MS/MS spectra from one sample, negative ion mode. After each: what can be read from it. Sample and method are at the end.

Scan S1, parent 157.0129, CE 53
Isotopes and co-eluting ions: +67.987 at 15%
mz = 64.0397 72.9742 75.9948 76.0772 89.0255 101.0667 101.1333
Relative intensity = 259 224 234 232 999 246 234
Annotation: No formula scored well. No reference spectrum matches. Observed at 1448 s.

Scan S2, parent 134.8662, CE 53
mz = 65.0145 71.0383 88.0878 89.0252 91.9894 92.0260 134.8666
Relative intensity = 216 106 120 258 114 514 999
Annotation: No formula scored well. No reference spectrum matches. Observed at 1455 s.

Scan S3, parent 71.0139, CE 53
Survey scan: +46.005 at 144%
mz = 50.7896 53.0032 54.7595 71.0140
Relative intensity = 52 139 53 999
annotation = - [C3HO-] - [C3H3O2- (precursor)]
Annotation: Ion formula probably C3H3O2-. Possibly formed in the source. Estimated probability 0.76. Observed at 1539 s.

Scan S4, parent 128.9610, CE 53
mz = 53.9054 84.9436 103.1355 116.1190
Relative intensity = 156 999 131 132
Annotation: Likely inorganic or metal-containing ion. Estimated probability 0.65. The spectrum may be mixed. Observed at 1539 s.

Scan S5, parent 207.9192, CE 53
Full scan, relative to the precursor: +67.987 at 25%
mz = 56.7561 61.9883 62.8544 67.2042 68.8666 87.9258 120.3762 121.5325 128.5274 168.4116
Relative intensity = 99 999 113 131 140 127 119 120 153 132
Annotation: Likely inorganic or metal-containing ion. Estimated probability 0.80. Observed at 1564 s.

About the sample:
Organism: Mus musculus
Instrument: Thermo Q Exactive Orbitrap
Time: 4 h after injection
Dose: 3 µg per mouse
Treatment: intracerebroventricular leptin
Material: duodenum intestinal content
Run details: treatment group: Leptin; chromatography: HILIC; Merck SeQuant ZIC-HILIC (150 x 2.1 mm, 5 µm)
Dataset: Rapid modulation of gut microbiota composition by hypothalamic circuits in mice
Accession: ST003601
